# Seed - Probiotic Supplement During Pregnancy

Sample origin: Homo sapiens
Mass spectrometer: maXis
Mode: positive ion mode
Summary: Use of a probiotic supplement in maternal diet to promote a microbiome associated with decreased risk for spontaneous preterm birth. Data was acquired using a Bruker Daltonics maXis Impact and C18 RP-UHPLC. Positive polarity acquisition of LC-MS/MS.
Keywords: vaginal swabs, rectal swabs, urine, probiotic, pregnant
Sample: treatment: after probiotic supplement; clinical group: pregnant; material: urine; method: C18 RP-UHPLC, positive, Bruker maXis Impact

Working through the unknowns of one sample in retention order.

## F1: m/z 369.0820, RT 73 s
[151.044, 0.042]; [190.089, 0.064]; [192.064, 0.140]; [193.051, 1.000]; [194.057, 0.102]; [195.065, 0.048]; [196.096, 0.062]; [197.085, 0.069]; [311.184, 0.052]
Ion formula probably C16H17O10+.
Fragment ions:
193.051: C10H9O4+ (loss of C6H8O6)
Chance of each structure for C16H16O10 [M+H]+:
0.13 Cc1cc(=O)oc2c(OC3OC(C(=O)O)C(O)C(O)C3O)c(O)ccc12
0.03 O=C(O)C1OC(Oc2ccc3cc(CO)oc(=O)c3c2)C(O)C(O)C1O
0.84 not listed

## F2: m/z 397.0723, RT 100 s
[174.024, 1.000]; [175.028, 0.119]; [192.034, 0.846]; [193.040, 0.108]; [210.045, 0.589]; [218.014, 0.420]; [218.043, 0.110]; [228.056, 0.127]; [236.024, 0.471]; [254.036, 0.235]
Formula candidates: C16H17N2O8S+ 0.37. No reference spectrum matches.

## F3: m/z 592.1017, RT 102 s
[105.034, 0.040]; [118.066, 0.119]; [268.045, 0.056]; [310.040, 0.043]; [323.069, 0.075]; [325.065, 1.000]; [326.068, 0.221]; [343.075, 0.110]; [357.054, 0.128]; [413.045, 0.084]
Low-mass fragments fit 118.066 C8H8N+. Formula candidates: C22H26NO16S+ 0.37. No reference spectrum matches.

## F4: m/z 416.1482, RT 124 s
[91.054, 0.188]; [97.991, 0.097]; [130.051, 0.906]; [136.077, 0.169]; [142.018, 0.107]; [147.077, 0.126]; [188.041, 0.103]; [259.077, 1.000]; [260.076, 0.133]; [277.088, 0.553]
Low-mass fragments fit 147.077 C5H11N2O3+, 130.051 C5H8NO3+. Formula: undetermined. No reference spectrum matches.

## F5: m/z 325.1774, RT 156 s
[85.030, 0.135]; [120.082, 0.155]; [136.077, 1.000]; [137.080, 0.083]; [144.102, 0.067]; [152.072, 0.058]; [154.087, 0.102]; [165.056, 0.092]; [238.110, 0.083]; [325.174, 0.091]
Low-mass fragments fit 120.082 C8H10N+, 85.030 C4H5O2+. Formula candidates: C16H25N2O5+ 0.49. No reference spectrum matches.

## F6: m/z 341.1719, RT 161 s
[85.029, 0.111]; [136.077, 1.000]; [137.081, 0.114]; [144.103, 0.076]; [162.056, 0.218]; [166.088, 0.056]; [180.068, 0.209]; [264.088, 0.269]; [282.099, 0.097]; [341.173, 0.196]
Low-mass fragments fit 85.029 C4H5O2+. Formula candidates: C16H25N2O6+ 0.15. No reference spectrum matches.

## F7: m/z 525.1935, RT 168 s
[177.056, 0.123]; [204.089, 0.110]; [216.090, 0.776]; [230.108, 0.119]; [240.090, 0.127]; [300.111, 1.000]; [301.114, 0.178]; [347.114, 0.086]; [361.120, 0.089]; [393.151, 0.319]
Tentatively COC(=O)NC(C(=O)OC)C(O)Cc1c(C)nc2n(C)c3c(ncn3C3OC(CO)C(O)C3O)c(=O)n12 (C21H28N6O10, [M+H]+).
Fragment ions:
177.056: C10H9O3+
216.090: C10H10N5O+
230.108: C13H14N2O2+•
393.151: C15H25N2O10+ (loss of C6H4N4)
Chance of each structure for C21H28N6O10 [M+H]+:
0.55 COC(=O)NC(C(=O)OC)C(O)Cc1c(C)nc2n(C)c3c(ncn3C3OC(CO)C(O)C3O)c(=O)n12
0.45 not listed

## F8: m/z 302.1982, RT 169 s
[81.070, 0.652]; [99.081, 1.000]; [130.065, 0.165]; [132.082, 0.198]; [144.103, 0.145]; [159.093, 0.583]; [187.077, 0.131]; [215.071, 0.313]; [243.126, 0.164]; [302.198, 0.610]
Ion formula probably C15H28NO5+.
Fragment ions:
81.070: C6H9+
99.081: C6H11O+
132.082: C9H10N+ (loss of C6H18O5)
144.103: C7H14NO2+ (loss of C8H14O3)
243.126: C12H19O5+ (loss of C3H9N)
302.198: C15H28NO5+ precursor

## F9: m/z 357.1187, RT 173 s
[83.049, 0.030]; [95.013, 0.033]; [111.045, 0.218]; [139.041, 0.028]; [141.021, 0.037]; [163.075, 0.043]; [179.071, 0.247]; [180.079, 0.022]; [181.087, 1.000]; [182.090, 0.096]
C16H21O9+; most likely C16H20O9 as [M+H]+. No structure assigned.
Fragment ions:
111.045: C6H7O2+
179.071: C10H11O3+ (loss of C6H10O6)
181.087: C10H13O3+ (loss of C6H8O6)

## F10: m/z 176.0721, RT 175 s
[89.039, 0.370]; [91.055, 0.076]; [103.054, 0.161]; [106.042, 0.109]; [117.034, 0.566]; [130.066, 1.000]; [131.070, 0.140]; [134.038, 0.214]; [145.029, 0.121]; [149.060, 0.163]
C10H10NO2+; most likely C10H9NO2 as [M+H]+. No structure assigned. A better scan would help confirm this.
Fragment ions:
89.039: C7H5+ (loss of C3H5NO2)
91.055: C7H7+ (loss of C3H3NO2)
103.054: C8H7+ (loss of C2H3NO2)
106.042: C7H6O+•
117.034: C8H5O+ (loss of C2H5NO)
130.066: C9H8N+ (loss of CH2O2)
134.038: C8H6O2+•
145.029: C9H5O2+ (loss of CH5N)
149.060: C9H9O2+ (loss of HCN)

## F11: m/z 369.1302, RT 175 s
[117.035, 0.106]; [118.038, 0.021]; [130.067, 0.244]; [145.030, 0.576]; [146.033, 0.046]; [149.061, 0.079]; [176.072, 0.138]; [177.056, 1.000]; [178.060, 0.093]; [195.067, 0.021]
C16H21N2O8+; most likely C16H17NO8 as [M+NH4]+. No structure assigned.
Fragment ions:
117.035: C8H5O+
130.067: C9H8N+
145.030: C9H5O2+
149.061: C9H9O2+
176.072: C10H10NO2+ (loss of C6H11NO6)
177.056: C10H9O3+ (loss of C6H12N2O5)
Chance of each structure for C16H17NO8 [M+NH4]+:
0.13 Indolylacetylglucuronide, O=C(Cc1c[nH]c2ccccc12)OC1OC(C(=O)O)C(O)C(O)C1O
0.04 O=C(O)Cc1cn(C2OC(C(=O)O)C(O)C(O)C2O)c2ccccc12 (in silico)
0.83 not listed

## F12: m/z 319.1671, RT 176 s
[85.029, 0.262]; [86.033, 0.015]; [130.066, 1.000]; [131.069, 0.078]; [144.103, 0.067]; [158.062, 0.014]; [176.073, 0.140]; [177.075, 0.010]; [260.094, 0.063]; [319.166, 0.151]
Tentatively C[N+](C)(C)CC(CC(=O)[O-])OC(=O)Cc1c[nH]c2ccccc12 (C17H22N2O4, [M+H]+).
Fragment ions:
85.029: C4H5O2+
130.066: C9H8N+ (loss of C8H15NO4)
144.103: C7H14NO2+ (loss of C10H9NO2)
176.073: C10H10NO2+ (loss of C7H13NO2)
260.094: C14H14NO4+ (loss of C3H9N)
319.166: C17H23N2O4+ precursor
Chance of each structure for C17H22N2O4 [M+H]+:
0.64 C[N+](C)(C)CC(CC(=O)[O-])OC(=O)Cc1c[nH]c2ccccc12
0.36 not listed

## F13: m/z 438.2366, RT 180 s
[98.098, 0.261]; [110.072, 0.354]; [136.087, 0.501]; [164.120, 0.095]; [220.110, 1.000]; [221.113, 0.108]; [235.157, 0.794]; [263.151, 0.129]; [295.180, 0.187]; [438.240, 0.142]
Neutral losses: C8H13NO5 to 235.157. Low-mass fragments fit 98.098 C6H12N+. Formula: undetermined. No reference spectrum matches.

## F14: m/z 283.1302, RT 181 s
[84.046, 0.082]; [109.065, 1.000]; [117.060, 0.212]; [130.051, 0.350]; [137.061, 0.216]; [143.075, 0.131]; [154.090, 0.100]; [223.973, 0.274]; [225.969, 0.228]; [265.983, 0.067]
C13H19N2O5+; most likely C13H18N2O5 as [M+H]+. No structure assigned. A better scan would help confirm this.
Fragment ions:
84.046: C4H6NO+ (loss of C9H13NO4)
109.065: C7H9O+ (loss of C6H10N2O4)
130.051: C5H8NO3+ (loss of C8H11NO2)
137.061: C8H9O2+ (loss of C5H10N2O3)
143.075: C10H9N+•

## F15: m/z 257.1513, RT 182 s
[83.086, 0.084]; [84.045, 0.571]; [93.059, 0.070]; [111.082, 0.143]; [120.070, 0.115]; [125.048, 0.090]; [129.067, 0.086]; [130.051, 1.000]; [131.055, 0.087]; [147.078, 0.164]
Ion formula probably C12H21N2O4+.
Fragment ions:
83.086: C6H11+ (loss of C6H10N2O4)
84.045: C4H6NO+ (loss of C8H15NO3)
111.082: C7H11O+ (loss of C5H10N2O3)
120.070: C7H8N2+•
129.067: C5H9N2O2+ (loss of C7H12O2)
130.051: C5H8NO3+ (loss of C7H13NO)
147.078: C5H11N2O3+ (loss of C7H10O)
Chance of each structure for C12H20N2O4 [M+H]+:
0.11 5-amino-2-(hept-2-enoylamino)-5-oxopentanoic acid, CCCCC=CC(=O)NC(CCC(N)=O)C(=O)O (in silico)
0.04 N(2)-[(2E)-3-methylhex-2-enoyl]-glutamine, CCCC(C)=CC(=O)NC(CCC(N)=O)C(=O)O
0.85 not listed

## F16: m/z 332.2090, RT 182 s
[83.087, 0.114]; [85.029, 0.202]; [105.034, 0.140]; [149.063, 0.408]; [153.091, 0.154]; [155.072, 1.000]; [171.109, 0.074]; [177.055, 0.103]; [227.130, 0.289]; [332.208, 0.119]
The ion is C16H30NO6+. A better scan would help confirm this.
Fragment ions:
83.087: C6H11+
85.029: C4H5O2+
105.034: C7H5O+
155.072: C8H11O3+ (loss of C8H19NO3)
177.055: C10H9O3+ (loss of C6H21NO3)
227.130: C12H19O4+ (loss of C4H11NO2)
332.208: C16H30NO6+ precursor

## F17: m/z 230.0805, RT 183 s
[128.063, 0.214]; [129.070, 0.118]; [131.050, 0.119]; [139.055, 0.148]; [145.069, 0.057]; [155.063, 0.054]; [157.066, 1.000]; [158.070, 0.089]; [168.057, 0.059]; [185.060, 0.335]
C11H13NNaO3+; most likely C11H13NO3 as [M+Na]+. No structure assigned. Another ion of the same compound would help confirm this.
Fragment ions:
128.063: C10H8+•
131.050: C9H7O+ (loss of C2H6NNaO2)
139.055: C11H7+ (loss of H6NNaO3)
157.066: C11H9O+ (loss of H4NNaO2)
185.060: C10H10NaO2+ (loss of CH3NO)

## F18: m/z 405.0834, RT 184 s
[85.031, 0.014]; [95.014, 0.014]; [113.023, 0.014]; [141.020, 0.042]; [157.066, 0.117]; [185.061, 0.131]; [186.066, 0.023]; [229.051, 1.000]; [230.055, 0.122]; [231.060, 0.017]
C19H17O10+; most likely C19H16O10 as [M+H]+. No structure assigned. Likely class: Organooxygen compounds.
Fragment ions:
141.020: C6H5O4+
157.066: C11H9O+
185.061: C12H9O2+
229.051: C13H9O4+ (loss of C6H8O6)
Chance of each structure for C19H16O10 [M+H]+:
0.22 urolithin A 8-O-glucuronide, O=C(O)C1OC(Oc2ccc3c(c2)c(=O)oc2cc(O)ccc23)C(O)C(O)C1O
0.17 O=C(O)C1OC(Oc2ccc3c(c2)oc(=O)c2cc(O)ccc23)C(O)C(O)C1O
0.61 not listed

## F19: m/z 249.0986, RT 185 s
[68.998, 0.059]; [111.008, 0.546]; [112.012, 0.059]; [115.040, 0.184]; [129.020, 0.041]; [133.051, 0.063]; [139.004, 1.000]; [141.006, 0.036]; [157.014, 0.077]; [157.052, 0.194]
C10H17O7+; most likely C10H16O7 as [M+H]+. No structure assigned. Some main peaks are unassigned, so the spectrum may be mixed.

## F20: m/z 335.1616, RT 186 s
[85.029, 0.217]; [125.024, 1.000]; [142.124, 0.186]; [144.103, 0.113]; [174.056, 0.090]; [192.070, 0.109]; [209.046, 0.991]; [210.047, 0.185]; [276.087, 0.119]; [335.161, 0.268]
Ion formula probably C17H23N2O5+.
Fragment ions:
85.029: C4H5O2+
125.024: C6H5O3+
142.124: C8H16NO+ (loss of C9H7NO4)
144.103: C7H14NO2+ (loss of C10H9NO3)
174.056: C10H8NO2+ (loss of C7H15NO3)
209.046: C10H9O5+ (loss of C7H14N2)
276.087: C14H14NO5+ (loss of C3H9N)
335.161: C17H23N2O5+ precursor
Chance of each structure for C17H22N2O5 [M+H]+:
0.16 C[N+](C)(C)CC(CC(=O)[O-])OC(=O)c1ccc(Cn2cccc2)o1 (in silico)
0.84 not listed

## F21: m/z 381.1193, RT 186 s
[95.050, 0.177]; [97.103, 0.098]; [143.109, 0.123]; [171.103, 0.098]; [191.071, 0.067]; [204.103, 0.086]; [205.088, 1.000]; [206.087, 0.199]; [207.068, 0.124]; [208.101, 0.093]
Ion formula probably C18H21O9+.
Fragment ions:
95.050: C6H7O+
97.103: C7H13+
171.103: C9H15O3+
191.071: C11H11O3+ (loss of C7H10O6)
205.088: C12H13O3+ (loss of C6H8O6)
207.068: C11H11O4+ (loss of C7H10O5)

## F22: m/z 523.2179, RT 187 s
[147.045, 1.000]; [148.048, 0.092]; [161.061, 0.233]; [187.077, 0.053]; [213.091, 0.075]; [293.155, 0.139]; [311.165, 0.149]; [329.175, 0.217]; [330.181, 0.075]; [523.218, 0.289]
Ion formula probably C26H35O11+.
Fragment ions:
147.045: C9H7O2+
161.061: C10H9O2+
187.077: C12H11O2+
213.091: C14H13O2+
293.155: C20H21O2+
311.165: C20H23O3+
329.175: C20H25O4+ (loss of C6H10O7)
523.218: C26H35O11+ precursor

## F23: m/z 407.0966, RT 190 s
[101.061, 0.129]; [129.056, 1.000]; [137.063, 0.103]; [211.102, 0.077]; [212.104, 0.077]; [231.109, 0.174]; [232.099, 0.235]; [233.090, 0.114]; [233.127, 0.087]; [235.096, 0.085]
Low-mass fragments fit 101.061 C5H9O2+. Formula: undetermined. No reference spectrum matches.

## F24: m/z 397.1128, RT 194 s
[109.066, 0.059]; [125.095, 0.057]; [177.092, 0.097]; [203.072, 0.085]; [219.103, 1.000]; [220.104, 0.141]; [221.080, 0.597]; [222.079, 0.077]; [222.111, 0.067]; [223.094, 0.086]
The ion is C16H22NaO10+. A better scan would help confirm this.
Fragment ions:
109.066: C7H9O+
125.095: C6H14NaO+
177.092: C11H13O2+
203.072: C12H11O3+ (loss of C4H11NaO7)
219.103: C13H15O3+ (loss of C3H7NaO7)
221.080: C10H14NaO4+ (loss of C6H8O6)
223.094: C10H16NaO4+ (loss of C6H6O6)

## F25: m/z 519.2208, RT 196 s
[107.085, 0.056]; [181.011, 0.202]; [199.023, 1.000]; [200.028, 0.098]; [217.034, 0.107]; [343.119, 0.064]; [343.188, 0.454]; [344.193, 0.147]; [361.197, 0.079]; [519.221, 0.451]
Ion formula probably C25H36NaO10+.
Fragment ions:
107.085: C8H11+
181.011: C6H6NaO5+
199.023: C6H8NaO6+
217.034: C6H10NaO7+
343.119: C17H20NaO6+ (loss of C8H16O4)
343.188: C19H28NaO4+ (loss of C6H8O6)
519.221: C25H36NaO10+ precursor

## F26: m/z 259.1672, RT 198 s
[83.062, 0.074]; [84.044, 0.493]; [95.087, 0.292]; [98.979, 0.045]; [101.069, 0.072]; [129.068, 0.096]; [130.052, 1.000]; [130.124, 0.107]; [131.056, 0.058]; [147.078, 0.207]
Tentatively 4-methylhexanoylglutamine, CCC(C)CCC(=O)NC(CCC(N)=O)C(=O)O or a related isomer (C12H22N2O4, [M+H]+).
Fragment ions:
83.062: C4H7N2+ (loss of C8H16O4)
84.044: C4H6NO+ (loss of C8H17NO3)
95.087: C7H11+ (loss of C5H12N2O4)
130.052: C5H8NO3+ (loss of C7H15NO)
130.124: C7H16NO+ (loss of C5H7NO3)
147.078: C5H11N2O3+ (loss of C7H12O)
Chance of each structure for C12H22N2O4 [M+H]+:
0.30 Gln-C7:0, CCCCCCC(=O)NC(CCC(N)=O)C(=O)O
0.14 4-methylhexanoylglutamine, CCC(C)CCC(=O)NC(CCC(N)=O)C(=O)O
0.04 CC(C)CCCC(=O)NC(CCC(N)=O)C(=O)O (in silico)
0.52 not listed

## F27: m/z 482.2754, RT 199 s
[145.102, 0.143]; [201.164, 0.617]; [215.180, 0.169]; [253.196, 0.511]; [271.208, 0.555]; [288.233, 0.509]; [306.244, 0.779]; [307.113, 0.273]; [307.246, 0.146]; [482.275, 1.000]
C25H40NO8+; most likely C25H39NO8 as [M+H]+. No structure assigned.
Fragment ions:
145.102: C11H13+
201.164: C15H21+
215.180: C16H23+
253.196: C19H25+
271.208: C19H27O+
288.233: C19H30NO+ (loss of C6H10O7)
306.244: C19H32NO2+ (loss of C6H8O6)
482.275: C25H40NO8+ precursor

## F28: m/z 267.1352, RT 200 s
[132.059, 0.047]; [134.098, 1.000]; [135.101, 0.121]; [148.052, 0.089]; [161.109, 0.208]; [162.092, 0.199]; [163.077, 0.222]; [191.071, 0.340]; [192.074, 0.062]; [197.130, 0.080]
C13H19N2O4+; most likely C13H18N2O4 as [M+H]+. No structure assigned. Likely class: Carboxylic acids and derivatives. A better scan would help confirm this.
Fragment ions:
134.098: C9H12N+ (loss of C4H7NO4)
161.109: C10H13N2+ (loss of C3H6O4)
162.092: C10H12NO+ (loss of C3H7NO3)
163.077: C10H11O2+ (loss of C3H8N2O2)
191.071: C11H11O3+ (loss of C2H8N2O)
197.130: C10H17N2O2+ (loss of C3H2O2)
Chance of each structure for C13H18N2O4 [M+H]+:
0.18 CC(=O)NC(CCCCn1cccc1C=O)C(=O)O (in silico)
0.82 not listed

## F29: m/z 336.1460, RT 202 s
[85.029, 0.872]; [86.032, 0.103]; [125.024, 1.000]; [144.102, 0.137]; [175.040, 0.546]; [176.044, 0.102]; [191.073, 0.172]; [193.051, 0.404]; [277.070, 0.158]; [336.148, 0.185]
C17H22NO6+; most likely C17H21NO6 as [M+H]+. No structure assigned.
Fragment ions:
85.029: C4H5O2+
125.024: C6H5O3+
144.102: C7H14NO2+ (loss of C10H8O4)
175.040: C10H7O3+ (loss of C7H15NO3)
191.073: C11H11O3+ (loss of C6H11NO3)
193.051: C10H9O4+ (loss of C7H13NO2)
336.148: C17H22NO6+ precursor
Chance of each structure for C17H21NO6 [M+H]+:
0.17 C[N+](C)(C)CC(CC(=O)[O-])OC(=O)c1ccc(Cc2ccco2)o1 (in silico)
0.03 C[N+](C)(C)CC(CC(=O)[O-])OC(=O)C=CC=CC(=O)c1ccco1 (in silico)
0.80 not listed

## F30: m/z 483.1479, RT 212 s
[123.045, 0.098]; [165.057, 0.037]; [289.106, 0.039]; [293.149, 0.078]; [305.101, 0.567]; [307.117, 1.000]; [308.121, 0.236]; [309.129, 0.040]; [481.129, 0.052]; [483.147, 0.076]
Ion formula probably C20H28NaO12+.
Fragment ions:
123.045: C7H7O2+
305.101: C14H18NaO6+ (loss of C6H10O6)
307.117: C14H20NaO6+ (loss of C6H8O6)
483.147: C20H28NaO12+ precursor

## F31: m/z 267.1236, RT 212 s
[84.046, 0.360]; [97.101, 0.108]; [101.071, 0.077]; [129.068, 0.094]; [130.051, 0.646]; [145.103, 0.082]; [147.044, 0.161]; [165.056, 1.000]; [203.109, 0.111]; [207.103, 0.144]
Ion formula probably C14H19O5+. Another ion of the same compound would help confirm this.
Fragment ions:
97.101: C7H13+ (loss of C7H6O5)
145.103: C11H13+ (loss of C3H6O5)
165.056: C9H9O3+ (loss of C5H10O2)
203.109: C13H15O2+ (loss of CH2O2 + H2O)
207.103: C12H15O3+ (loss of C2H4O2)

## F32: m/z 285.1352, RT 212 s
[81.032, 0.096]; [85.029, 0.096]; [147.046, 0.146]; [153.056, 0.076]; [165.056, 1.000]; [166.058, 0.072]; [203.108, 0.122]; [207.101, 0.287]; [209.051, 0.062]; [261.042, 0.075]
C14H21O6+; most likely C14H20O6 as [M+H]+. No structure assigned. A better scan would help confirm this.
Fragment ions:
85.029: C4H5O2+
147.046: C9H7O2+ (loss of C5H14O4)
153.056: C8H9O3+ (loss of C6H12O3)
165.056: C9H9O3+ (loss of C5H12O3)
203.108: C13H15O2+ (loss of CH6O4)

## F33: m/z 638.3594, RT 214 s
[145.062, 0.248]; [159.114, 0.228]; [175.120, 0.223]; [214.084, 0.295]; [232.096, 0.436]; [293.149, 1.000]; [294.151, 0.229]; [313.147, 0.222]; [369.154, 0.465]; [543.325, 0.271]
Low-mass fragments fit 145.062 C5H9N2O3+. Formula: undetermined. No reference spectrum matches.

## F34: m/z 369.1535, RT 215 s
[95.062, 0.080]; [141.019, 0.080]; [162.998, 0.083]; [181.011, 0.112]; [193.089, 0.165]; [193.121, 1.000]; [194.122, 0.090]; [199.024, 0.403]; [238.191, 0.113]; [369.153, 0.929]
C16H26NaO8+; most likely C16H26O8 as [M+Na]+. No structure assigned.
Fragment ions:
141.019: C6H5O4+
181.011: C6H6NaO5+ (loss of C10H20O3)
193.089: C11H13O3+ (loss of C5H13NaO5)
193.121: C10H18NaO2+ (loss of C6H8O6)
369.153: C16H26NaO8+ precursor
